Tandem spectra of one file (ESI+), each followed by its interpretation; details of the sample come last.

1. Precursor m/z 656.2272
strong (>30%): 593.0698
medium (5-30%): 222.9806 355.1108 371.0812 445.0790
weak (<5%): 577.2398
Likely siloxane background ion. A better scan would help confirm this. Observed at 847 s.

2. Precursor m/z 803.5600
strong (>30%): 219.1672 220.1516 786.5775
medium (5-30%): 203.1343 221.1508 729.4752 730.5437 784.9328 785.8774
Ion formula probably C48H73N4O6+. The selected precursor is its M+2 isotope peak. Observed at 854 s.

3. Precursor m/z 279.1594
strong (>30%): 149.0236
Likely formula C16H22O4 ([M+H]+, ion C16H23O4+). Likely class: Benzene and substituted derivatives. Observed at 855 s.
Structure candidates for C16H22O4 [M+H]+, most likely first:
- 0.27 Dibutyl phthalate, CCCCOC(=O)c1ccccc1C(=O)OCCCC
- 0.06 Diisobutyl phthalate, CC(C)COC(=O)c1ccccc1C(=O)OCC(C)C
- 0.05 Octyl hydrogen phthalate, CCCCCCCCOC(=O)c1ccccc1C(=O)O
- 0.62 something else
Peak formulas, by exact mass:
- 149.0236: C8H5O3+ (C8H18O lost)

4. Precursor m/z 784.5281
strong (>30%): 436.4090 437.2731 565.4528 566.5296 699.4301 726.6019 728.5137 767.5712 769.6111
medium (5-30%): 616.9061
Ion formula probably C48H70N3O6+. This ion alone may not settle the call. Observed at 858 s.

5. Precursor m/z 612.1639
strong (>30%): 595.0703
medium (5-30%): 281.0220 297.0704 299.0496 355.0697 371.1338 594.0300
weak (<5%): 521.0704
Likely siloxane background ion. A better scan would help confirm this. Observed at 860 s.

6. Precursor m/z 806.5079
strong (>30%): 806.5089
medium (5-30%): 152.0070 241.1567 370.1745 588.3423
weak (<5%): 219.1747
[M+Na]+ of C48H69N3O6; a weak lead is CC(C)Cc1cc(Cn2c(=O)n(Cc3cc(CC(C)C)c(O)c(C(C)(C)C)c3)c(=O)n(Cc3cc(CC(C)C)c(O)c(C(C)(C)C)c3)c2=O)cc(C(C)(C)C)c1O or something close to it. Likely class: Benzene and substituted derivatives. Observed at 862 s.
Structure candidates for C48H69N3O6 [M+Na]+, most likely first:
- 0.30 Irganox 3114, CC(C)(C)c1cc(Cn2c(=O)n(Cc3cc(C(C)(C)C)c(O)c(C(C)(C)C)c3)c(=O)n(Cc3cc(C(C)(C)C)c(O)c(C(C)(C)C)c3)c2=O)cc(C(C)(C)C)c1O
- 0.03 CC(C)Cc1cc(Cn2c(=O)n(Cc3cc(CC(C)C)c(O)c(C(C)(C)C)c3)c(=O)n(Cc3cc(CC(C)C)c(O)c(C(C)(C)C)c3)c2=O)cc(C(C)(C)C)c1O
- 0.67 something else
Peak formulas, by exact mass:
- 806.5089: C48H69N3NaO6+ (precursor)
- 370.1745: C18H25N3NaO4+
- 241.1567: C15H22NaO+
- 219.1747: C15H23O+
- 152.0070: C3H3N3NaO3+

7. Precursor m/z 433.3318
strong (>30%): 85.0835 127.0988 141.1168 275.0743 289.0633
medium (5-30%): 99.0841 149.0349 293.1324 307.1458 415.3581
Ion formula probably C27H45O4+. A better scan would help confirm this. Much of the strong signal is not assigned to this ion. Observed at 867 s.

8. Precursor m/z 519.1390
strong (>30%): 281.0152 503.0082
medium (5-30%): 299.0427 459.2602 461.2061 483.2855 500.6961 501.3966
Likely siloxane background ion. A better scan would help confirm this. Observed at 870 s.

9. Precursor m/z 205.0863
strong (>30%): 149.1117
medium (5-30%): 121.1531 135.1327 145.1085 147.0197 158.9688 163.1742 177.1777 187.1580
Ion formula probably C12H13O3+. A better scan would help confirm this. Much of the strong signal is not assigned to this ion. Observed at 876 s.

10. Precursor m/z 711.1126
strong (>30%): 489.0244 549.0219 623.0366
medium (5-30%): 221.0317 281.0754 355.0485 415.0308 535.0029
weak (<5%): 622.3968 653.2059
Likely siloxane background ion. A better scan would help confirm this. Observed at 885 s.

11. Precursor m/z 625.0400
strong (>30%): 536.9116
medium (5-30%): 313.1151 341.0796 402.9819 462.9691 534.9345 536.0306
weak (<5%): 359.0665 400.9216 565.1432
Likely inorganic or metal-containing ion. A better scan would help confirm this. Observed at 885 s.

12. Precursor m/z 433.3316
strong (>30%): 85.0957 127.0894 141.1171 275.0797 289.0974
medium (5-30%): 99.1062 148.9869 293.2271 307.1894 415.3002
Ion formula probably C27H45O4+. A better scan would help confirm this. Much of the strong signal is not assigned to this ion. Observed at 887 s.

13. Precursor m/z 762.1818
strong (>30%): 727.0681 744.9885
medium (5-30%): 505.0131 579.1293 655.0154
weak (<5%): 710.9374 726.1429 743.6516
Likely siloxane background ion. A better scan would help confirm this. Observed at 890 s.

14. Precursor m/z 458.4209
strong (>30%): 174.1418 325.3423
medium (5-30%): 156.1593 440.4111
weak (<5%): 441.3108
Ion formula probably C27H56NO4+. Observed at 893 s.

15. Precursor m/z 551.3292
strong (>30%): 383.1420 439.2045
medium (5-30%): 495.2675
Tentatively bis(2,4-ditert-butylphenyl) phenyl phosphate, CC(C)(C)c1ccc(OP(=O)(Oc2ccccc2)Oc2ccc(C(C)(C)C)cc2C(C)(C)C)c(C(C)(C)C)c1 (C34H47O4P, [M+H]+). Likely class: Organic phosphoric acids and derivatives. Observed at 899 s.
Structure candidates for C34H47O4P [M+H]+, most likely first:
- 0.55 bis(2,4-ditert-butylphenyl) phenyl phosphate, CC(C)(C)c1ccc(OP(=O)(Oc2ccccc2)Oc2ccc(C(C)(C)C)cc2C(C)(C)C)c(C(C)(C)C)c1
- 0.45 something else
Peak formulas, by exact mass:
- 495.2675: C30H40O4P+ (C4H8 lost)
- 439.2045: C26H32O4P+ (C8H16 lost)
- 383.1420: C22H24O4P+ (C12H24 lost)

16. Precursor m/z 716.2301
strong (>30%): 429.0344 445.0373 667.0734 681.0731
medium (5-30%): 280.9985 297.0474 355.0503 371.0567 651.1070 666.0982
Likely siloxane background ion. A better scan would help confirm this. Observed at 901 s.

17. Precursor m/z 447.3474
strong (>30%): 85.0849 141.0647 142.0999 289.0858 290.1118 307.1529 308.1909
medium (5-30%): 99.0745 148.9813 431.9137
Ion formula C28H47O4+; adduct and structure open. A better scan would help confirm this. Much of the strong signal is not assigned to this ion. Observed at 902 s.

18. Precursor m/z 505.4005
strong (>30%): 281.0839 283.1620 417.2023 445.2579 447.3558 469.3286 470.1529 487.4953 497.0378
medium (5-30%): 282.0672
Ion formula probably C30H53N2O4+. A better scan would help confirm this. Much of the strong signal is not assigned to this ion. Observed at 902 s.

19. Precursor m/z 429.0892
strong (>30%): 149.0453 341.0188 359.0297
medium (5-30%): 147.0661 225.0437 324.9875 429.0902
Likely siloxane background ion. Observed at 904 s.

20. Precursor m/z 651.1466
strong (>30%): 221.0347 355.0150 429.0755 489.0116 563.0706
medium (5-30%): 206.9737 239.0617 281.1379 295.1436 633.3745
Likely siloxane background ion. A better scan would help confirm this. Observed at 908 s.

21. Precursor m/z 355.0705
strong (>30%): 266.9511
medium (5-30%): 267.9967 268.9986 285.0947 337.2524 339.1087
Likely siloxane background ion. A better scan would help confirm this. Observed at 915 s.

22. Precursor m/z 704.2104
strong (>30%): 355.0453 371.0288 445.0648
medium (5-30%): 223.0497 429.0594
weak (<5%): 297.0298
Likely siloxane background ion. A better scan would help confirm this. Observed at 917 s.

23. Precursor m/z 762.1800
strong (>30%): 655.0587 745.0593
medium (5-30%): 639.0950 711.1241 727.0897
Likely siloxane background ion. A better scan would help confirm this. Observed at 917 s.

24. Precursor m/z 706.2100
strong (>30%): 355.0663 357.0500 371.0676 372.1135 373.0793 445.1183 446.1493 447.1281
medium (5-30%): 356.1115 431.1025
Likely siloxane background ion. A better scan would help confirm this. Observed at 918 s.

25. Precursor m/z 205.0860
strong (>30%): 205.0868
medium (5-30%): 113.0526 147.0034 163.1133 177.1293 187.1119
Ion formula probably C12H13O3+. Observed at 918 s.

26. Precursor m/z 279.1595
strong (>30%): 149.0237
Likely formula C16H22O4 ([M+H]+, ion C16H23O4+). Likely class: Benzene and substituted derivatives. Observed at 926 s.
Structure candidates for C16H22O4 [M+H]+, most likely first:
- 0.27 Dibutyl phthalate, CCCCOC(=O)c1ccccc1C(=O)OCCCC
- 0.08 Diisobutyl phthalate, CC(C)COC(=O)c1ccccc1C(=O)OCC(C)C
- 0.07 Octyl hydrogen phthalate, CCCCCCCCOC(=O)c1ccccc1C(=O)O
- 0.58 something else
Peak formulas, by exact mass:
- 149.0237: C8H5O3+ (C8H18O lost)

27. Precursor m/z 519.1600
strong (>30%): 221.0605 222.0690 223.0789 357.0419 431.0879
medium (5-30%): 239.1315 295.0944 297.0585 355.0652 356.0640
Likely siloxane background ion. A better scan would help confirm this. Observed at 928 s.

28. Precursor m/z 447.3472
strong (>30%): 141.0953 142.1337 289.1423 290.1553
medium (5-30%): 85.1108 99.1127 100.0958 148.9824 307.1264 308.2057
Ion formula probably C28H47O4+. A better scan would help confirm this. Much of the strong signal is not assigned to this ion. Observed at 930 s.

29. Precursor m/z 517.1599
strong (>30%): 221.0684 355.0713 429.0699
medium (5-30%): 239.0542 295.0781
Likely siloxane background ion. A better scan would help confirm this. Observed at 934 s.

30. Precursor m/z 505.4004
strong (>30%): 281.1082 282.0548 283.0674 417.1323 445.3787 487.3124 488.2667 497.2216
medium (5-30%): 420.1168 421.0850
Ion formula probably C30H53N2O4+. A better scan would help confirm this. Much of the strong signal is not assigned to this ion. Observed at 936 s.

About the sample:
Instrument: LTQ Velos ETD
Preparation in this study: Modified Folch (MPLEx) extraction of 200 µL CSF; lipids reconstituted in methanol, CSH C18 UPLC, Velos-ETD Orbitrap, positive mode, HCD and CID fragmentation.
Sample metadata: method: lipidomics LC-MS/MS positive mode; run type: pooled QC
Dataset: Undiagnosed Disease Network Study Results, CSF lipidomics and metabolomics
